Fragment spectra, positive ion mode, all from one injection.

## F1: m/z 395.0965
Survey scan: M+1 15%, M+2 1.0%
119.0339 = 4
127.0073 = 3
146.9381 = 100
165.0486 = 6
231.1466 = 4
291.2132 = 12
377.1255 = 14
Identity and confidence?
No confident formula. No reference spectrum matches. Retention time: 3404 s. Energy setting: 35.

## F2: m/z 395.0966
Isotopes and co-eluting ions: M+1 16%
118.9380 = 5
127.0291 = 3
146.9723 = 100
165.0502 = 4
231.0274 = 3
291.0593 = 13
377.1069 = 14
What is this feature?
Candidate ion formulas, none certain: C12H20N4O9P+, score 0.22. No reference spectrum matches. Retention time: 3419 s. Energy setting: 35.

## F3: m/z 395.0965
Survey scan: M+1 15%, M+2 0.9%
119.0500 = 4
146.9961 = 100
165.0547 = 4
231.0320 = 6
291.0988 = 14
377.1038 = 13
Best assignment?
Candidate ion formulas, none certain: C12H20N4O9P+, score 0.51. The first would be C12H19N4O9P as [M+H]+. If C12H20N4O9P+: main product ions: 165.0547 C9H9O3+, 146.9961 C3H4N2O3P+. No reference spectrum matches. Retention time: 3395 s. Energy setting: 35.

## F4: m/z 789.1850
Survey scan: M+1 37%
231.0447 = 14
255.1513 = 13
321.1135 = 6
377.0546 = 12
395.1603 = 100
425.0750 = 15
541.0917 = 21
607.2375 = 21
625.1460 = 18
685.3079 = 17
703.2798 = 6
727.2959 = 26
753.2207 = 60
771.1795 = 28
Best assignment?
Ion formula probably C36H37O20+. This scan alone may not settle the call. Retention time: 3399 s. Energy setting: 35.

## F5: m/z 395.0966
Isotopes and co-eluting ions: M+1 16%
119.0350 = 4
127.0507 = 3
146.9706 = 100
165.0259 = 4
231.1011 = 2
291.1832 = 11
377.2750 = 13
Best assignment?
Candidate ion formulas, none certain: C12H20N4O9P+, score 0.27. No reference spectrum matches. Retention time: 3432 s. Energy setting: 35.

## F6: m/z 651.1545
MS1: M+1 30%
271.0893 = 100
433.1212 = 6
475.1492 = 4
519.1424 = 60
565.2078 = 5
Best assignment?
Candidate ion formulas, none certain: C21H37N2O17P2+, score 0.10. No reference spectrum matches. Retention time: 3441 s. Energy setting: 35.

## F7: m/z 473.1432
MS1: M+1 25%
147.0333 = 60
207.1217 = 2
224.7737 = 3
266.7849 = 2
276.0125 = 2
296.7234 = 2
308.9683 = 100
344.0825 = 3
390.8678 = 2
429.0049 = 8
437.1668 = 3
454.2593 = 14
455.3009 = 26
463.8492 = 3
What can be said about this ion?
Candidate ion formulas, none certain: C23H23F2N4O3S+, score 0.10. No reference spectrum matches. Retention time: 3412 s. Energy setting: 35.

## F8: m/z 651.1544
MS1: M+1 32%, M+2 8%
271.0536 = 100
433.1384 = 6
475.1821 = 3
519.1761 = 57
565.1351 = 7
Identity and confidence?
Ion formula probably C29H31O17+. (p = 0.61). Retention time: 3430 s. Energy setting: 35.
Candidates, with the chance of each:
- 0.04 O=C(O)CC(=O)OCC1(O)COC(OC2C(Oc3cc(O)c4c(=O)cc(-c5ccc(O)cc5)oc4c3)OC(CO)C(O)C2O)C1O as [M+H]+
- 0.04 Malonylapiin, O=C(O)CC(=O)OCC1OC(Oc2cc(O)c3c(=O)cc(-c4ccc(O)cc4)oc3c2)C(OC2OCC(O)(CO)C2O)C(O)C1O as [M+H]+
- 0.03 O=C(O)CC(=O)OCC1OC(Oc2cc3c(O)cc(O)cc3[o+]c2-c2ccc(O)cc2)C(OC2OCC(O)C(O)C2O)C(O)C1O as [M]+
- 0.89 something else

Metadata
Listed for the study as a whole: Petroselinum crispum, blank sample
Mass spectrometer: LTQ-FT (Thermo Fisher Scientific)
Sample: tissue: shoot; organism: Petroselinum crispum; cultivar: Paramount; treatment: cultivation shelf grown
Project: LC-MS analysis of parsley
